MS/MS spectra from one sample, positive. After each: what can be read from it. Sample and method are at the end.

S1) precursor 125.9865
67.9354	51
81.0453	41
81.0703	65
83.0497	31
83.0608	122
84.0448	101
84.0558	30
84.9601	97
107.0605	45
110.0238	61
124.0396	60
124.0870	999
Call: Formula: undetermined. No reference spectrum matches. Elutes at 3.0 min.

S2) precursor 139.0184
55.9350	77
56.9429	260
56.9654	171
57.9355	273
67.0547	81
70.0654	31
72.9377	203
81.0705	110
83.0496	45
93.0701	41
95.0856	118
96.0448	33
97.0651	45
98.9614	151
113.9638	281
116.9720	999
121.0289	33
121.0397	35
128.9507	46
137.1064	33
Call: Reads as inorganic or metal-containing ion. Estimated probability 0.80. Elutes at 3.0 min.

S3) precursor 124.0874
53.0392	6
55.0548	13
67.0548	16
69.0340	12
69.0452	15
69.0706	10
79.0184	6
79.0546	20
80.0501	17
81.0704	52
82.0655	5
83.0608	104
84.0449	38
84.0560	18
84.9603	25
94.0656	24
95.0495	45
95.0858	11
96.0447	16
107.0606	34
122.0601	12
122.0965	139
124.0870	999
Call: Composition C6H10N3+; not identified further. Elutes at 3.0 min.

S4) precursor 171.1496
55.0550	257	C4H7+
55.9351	165
67.0549	65	C5H7+
69.0704	106	C5H9+
70.9585	73
72.0450	901	C3H6NO+ loss of C6H13N
72.9377	67
83.0860	276	C6H11+ loss of C3H8N2O
88.9531	52
88.9689	76
89.0714	915	C3H9N2O+ loss of C6H10
89.9401	48
90.9037	160
92.0499	311	C6H6N+ loss of C3H13NO
93.0577	434	C6H7N+•
95.0859	62	C7H11+ loss of C2H8N2O
100.1124	89	C6H14N+ loss of C3H5NO
107.0857	56	C8H11+ loss of CH8N2O
109.1013	58	C8H13+ loss of CH6N2O
111.9845	52
113.9640	88
128.9508	957
130.9665	98
131.9299	173
146.9613	170
148.9773	144
149.9405	95
171.1491	999	C9H19N2O+ precursor
Call: Ion formula probably C9H19N2O+. Estimated probability 0.50. Elutes at 3.0 min.

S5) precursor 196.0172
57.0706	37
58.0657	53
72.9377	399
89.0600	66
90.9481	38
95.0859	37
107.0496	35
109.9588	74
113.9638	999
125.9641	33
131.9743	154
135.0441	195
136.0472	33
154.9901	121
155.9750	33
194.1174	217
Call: Probably not a sample metabolite as such: iron adduct ion, FeC6H10N3O+. Estimated probability 0.94. Elutes at 3.0 min.

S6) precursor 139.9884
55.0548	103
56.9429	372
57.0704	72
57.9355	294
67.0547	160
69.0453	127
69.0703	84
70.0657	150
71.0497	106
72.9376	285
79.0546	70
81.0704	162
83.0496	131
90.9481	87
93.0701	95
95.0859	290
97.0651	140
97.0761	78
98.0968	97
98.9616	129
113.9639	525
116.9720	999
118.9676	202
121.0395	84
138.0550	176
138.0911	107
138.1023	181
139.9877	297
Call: Formula: undetermined. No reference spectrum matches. Elutes at 3.1 min.

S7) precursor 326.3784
55.0549	34	C4H7+
57.0706	148	C4H9+
58.0658	57	C3H8N+
62.0607	23
67.0549	43
69.0705	52	C5H9+
69.9018	16
71.0861	51	C5H11+
72.0812	20	C4H10N+
73.0288	14
74.0606	107
81.0703	58
83.0860	32	C6H11+
85.1016	36	C6H13+
86.0604	25
89.0601	39
93.0702	18
95.0163	22
95.0859	65
97.1015	26	C7H13+
107.0858	19
109.1014	40
123.1171	18
133.0860	20
184.2056	15	C12H26N+
186.2216	139	C12H28N+
187.2250	16
326.3771	999	C22H48N+ precursor
Call: Ion formula probably C22H48N+. Class: Organonitrogen compounds. Estimated probability 0.87. Elutes at 3.1 min.

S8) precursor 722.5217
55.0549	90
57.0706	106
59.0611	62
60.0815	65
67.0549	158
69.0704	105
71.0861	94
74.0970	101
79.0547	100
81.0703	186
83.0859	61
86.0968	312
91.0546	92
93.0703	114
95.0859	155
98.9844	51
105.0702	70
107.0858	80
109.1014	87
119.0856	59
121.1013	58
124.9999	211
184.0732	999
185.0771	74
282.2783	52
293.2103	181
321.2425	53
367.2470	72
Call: Low-mass fragments fit 121.1013 C9H13+, 119.0856 C9H11+, 109.1014 C8H13+, 107.0858 C8H11+, 105.0702 C8H9+, 95.0859 C7H11+, 93.0703 C7H9+, 91.0546 C7H7+, 86.0968 C5H12N+, 83.0859 C6H11+, 81.0703 C6H9+, 79.0547 C6H7+, 74.0970 C4H12N+, 71.0861 C5H11+, 69.0704 C5H9+, 67.0549 C5H7+, 60.0815 C3H10N+, 59.0611 C2H7N2+, 57.0706 C4H9+, 55.0549 C4H7+. Formula: undetermined. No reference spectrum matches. Elutes at 3.1 min.

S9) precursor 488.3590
55.0550	120	C4H7+
57.0706	197	C4H9+
62.0607	104
67.0548	181	C5H7+
69.0705	151	C5H9+
71.0861	105	C5H11+
72.0449	410
73.0291	67	C3H5O2+
74.0970	100
79.0546	79	C6H7+
81.0704	191	C6H9+
83.0860	106	C6H11+
85.1016	67	C6H13+
89.0602	88
93.0703	85	C7H9+
95.0859	370	C7H11+
104.1073	133
107.0858	81	C8H11+
109.1014	131	C8H13+
118.0500	999
121.1012	59	C9H13+
153.0031	76	C3H5O7+
171.0137	159
215.1276	140	C11H19O4+
260.1516	55
313.2729	138
453.3584	102
488.3583	125	C26H50NO7+ precursor
Call: Ion formula probably C26H50NO7+. This scan alone may not settle the call. Estimated probability 0.76. Elutes at 3.1 min.

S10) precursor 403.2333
55.0550	170	C4H7+
57.0706	373	C4H9+
67.0549	212	C5H7+
68.9976	96	C3HO2+
69.0453	200
69.0705	214	C5H9+
71.0861	150	C5H11+
81.0704	306	C6H9+
83.0860	109	C6H11+
87.0446	105	C4H7O2+
93.0703	135	C7H9+
95.0859	309	C7H11+
105.0702	99	C8H9+
107.0854	98	C8H11+
109.1012	156	C8H13+
111.0077	113	C5H3O3+
127.1115	108	C8H15O+
129.0182	999	C5H5O4+
139.0025	306
153.0033	221	C3H5O7+
157.0128	387	C6H5O5+
171.0137	373	C3H7O8+
171.1380	97	C10H19O2+
185.0806	335	C9H13O4+
217.0341	127	C8H9O7+
259.1530	143
283.2626	102
363.2731	101
Call: Ion formula probably C20H35O8+. Estimated probability 0.89. Elutes at 3.2 min.

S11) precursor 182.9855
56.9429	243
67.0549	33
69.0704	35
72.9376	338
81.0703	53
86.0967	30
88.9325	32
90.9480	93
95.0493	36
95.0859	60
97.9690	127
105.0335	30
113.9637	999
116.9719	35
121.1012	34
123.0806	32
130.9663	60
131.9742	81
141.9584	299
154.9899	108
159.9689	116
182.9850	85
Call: Reads as inorganic or metal-containing ion. Estimated probability 0.80. Elutes at 3.2 min.

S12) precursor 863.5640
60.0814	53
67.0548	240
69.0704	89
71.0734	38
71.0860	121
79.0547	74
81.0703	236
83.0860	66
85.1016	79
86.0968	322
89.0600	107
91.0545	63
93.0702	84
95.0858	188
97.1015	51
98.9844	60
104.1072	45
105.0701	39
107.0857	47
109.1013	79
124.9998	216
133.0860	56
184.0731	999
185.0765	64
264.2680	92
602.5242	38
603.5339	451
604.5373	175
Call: Low-mass fragments fit 109.1013 C8H13+, 97.1015 C7H13+, 95.0858 C7H11+, 93.0702 C7H9+, 91.0545 C7H7+, 89.0600 C4H9O2+, 86.0968 C5H12N+, 85.1016 C6H13+, 83.0860 C6H11+, 81.0703 C6H9+, 79.0547 C6H7+, 71.0860 C5H11+, 69.0704 C5H9+, 67.0548 C5H7+, 60.0814 C3H10N+. Formula: undetermined. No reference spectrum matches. Elutes at 3.2 min.

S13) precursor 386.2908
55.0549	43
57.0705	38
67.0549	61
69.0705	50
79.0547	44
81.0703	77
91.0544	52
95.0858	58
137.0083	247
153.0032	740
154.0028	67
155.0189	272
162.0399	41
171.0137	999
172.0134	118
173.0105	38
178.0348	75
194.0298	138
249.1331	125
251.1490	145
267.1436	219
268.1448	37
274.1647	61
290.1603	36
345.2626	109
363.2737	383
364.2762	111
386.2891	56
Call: Low-mass fragments fit 95.0858 C7H11+, 91.0544 C7H7+, 81.0703 C6H9+, 69.0705 C5H9+, 67.0549 C5H7+. Formula: undetermined. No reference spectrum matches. Elutes at 3.2 min.

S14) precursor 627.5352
55.0549	271	C4H7+
57.0706	700	C4H9+
67.0548	766	C5H7+
69.0704	250	C5H9+
71.0861	478	C5H11+
79.0547	475	C6H7+
81.0703	599	C6H9+
83.0859	171	C6H11+
85.1016	235	C6H13+
91.0546	823	C7H7+
93.0702	353	C7H9+
95.0858	625	C7H11+
97.0651	88	C6H9O+
97.1016	146	C7H13+
105.0701	463	C8H9+
107.0858	129	C8H11+
109.1013	231	C8H13+
117.0700	150	C9H9+
119.0856	319	C9H11+
121.1012	107	C9H13+
123.1169	97	C9H15+
131.0855	143	C10H11+
133.1012	186	C10H13+
145.1010	75	C11H13+
203.1791	157	C15H23+
341.3042	999
342.3074	227
627.5350	638	C41H71O4+ precursor
Call: Ion formula probably C41H71O4+. Estimated probability 0.51. Elutes at 3.2 min.

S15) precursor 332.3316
57.0706	37
58.0658	123	C3H8N+
69.0453	43
91.0546	353	C7H7+
95.0859	34
117.0700	52	C9H9+
119.0857	999	C9H11+
120.0889	91
212.2374	72	C14H30N+
240.2684	37
332.3306	737	C23H42N+ precursor
Call: Ion formula probably C23H42N+. Estimated probability 0.79. Elutes at 3.3 min.
Candidates for C23H42N [M]+, with the chance of each: 0.27 dodecyl-[(4-ethylphenyl)methyl]-dimethylazanium, CCCCCCCCCCCC[N+](C)(C)Cc1ccc(CC)cc1 | 0.08 Benzyl-dimethyl-tetradecylammonium, CCCCCCCCCCCCCC[N+](C)(C)Cc1ccccc1 | 0.06 dodecyl-dimethyl-(1-phenylpropan-2-yl)azanium, CCCCCCCCCCCC[N+](C)(C)C(C)Cc1ccccc1 | 0.59 not listed

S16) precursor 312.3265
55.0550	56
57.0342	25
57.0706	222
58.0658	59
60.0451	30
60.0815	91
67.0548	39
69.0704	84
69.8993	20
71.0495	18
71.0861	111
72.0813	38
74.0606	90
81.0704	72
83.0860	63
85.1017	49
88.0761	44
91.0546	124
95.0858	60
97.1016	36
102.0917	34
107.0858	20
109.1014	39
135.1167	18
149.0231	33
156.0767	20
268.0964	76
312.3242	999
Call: Ranked ion formulas (unconfirmed): C20H42NO+ (score 0.86, explains 91%). If right, neutral C20H41NO, [M+H]+. If C20H42NO+: main product ions: 135.1167 C10H15+, 109.1014 C8H13+, 107.0858 C8H11+, 102.0917 C5H12NO+, 97.1016 C7H13+, 95.0858 C7H11+, 88.0761 C4H10NO+, 85.1017 C6H13+, 83.0860 C6H11+, 81.0704 C6H9+, 74.0606 C3H8NO+, 72.0813 C4H10N+, 71.0861 C5H11+, 71.0495 C4H7O+, 69.0704 C5H9+, 67.0548 C5H7+, 60.0815 C3H10N+, 60.0451 C2H6NO+, 58.0658 C3H8N+, 57.0706 C4H9+, 57.0342 C3H5O+, 55.0550 C4H7+. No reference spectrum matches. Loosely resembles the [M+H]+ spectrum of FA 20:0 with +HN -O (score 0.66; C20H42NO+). Elutes at 3.3 min.

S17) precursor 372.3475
55.0550	76	C4H7+
57.0706	212	C4H9+
67.0549	44	C5H7+
69.0705	64	C5H9+
71.0861	126	C5H11+
73.0291	31
73.0474	127
81.0704	62	C6H9+
83.0859	49	C6H11+
85.1016	53	C6H13+
91.0581	81
95.0858	76	C7H11+
101.0600	90	C5H9O2+
109.1016	33
111.0443	111	C6H7O2+
129.0547	139	C6H9O3+
147.0652	66
268.9775	41
283.2627	999	C18H35O2+ loss of C4H11NO
284.2660	186
285.0090	90
355.0695	73
372.3471	535	C22H46NO3+ precursor
Call: Ion formula probably C22H46NO3+. The call may need more than this one scan. Estimated probability 0.61. Elutes at 3.3 min.

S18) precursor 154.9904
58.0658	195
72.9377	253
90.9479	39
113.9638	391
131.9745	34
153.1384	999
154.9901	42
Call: Formula: undetermined. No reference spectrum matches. Elutes at 3.4 min.

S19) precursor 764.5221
55.0550	77	C4H7+
57.0706	143	C4H9+
60.0815	52	C3H10N+
67.0549	204	C5H7+
69.0705	86	C5H9+
71.0861	102	C5H11+
74.0970	82	C4H12N+
79.0548	142	C6H7+
81.0704	183	C6H9+
83.0860	64	C6H11+
85.1017	52	C6H13+
86.0969	287	C5H12N+
91.0546	212	C7H7+
93.0703	132	C7H9+
95.0859	165	C7H11+
105.0702	101	C8H9+
107.0858	60	C8H11+
109.1014	77	C8H13+
117.0700	77	C9H9+
119.0856	65	C9H11+
124.9999	206	C2H6O4P+
131.0856	74	C10H11+
133.1012	44	C10H13+
184.0733	999	C5H15NO4P+
185.0768	97
623.5025	331
624.5055	128
625.5142	80
Call: Ion formula probably C43H75NO8P+. Class: Glycerophospholipids. Estimated probability 0.76. Elutes at 3.5 min.

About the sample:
MS platform: Q Exactive Plus
Study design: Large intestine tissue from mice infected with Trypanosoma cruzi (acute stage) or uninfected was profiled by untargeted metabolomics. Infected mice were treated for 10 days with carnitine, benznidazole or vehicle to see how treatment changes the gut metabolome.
Run type: standard
Method: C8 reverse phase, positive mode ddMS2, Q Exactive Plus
Dataset: acute stage Chagas disease carnitine treatment, large intestine (positive mode)
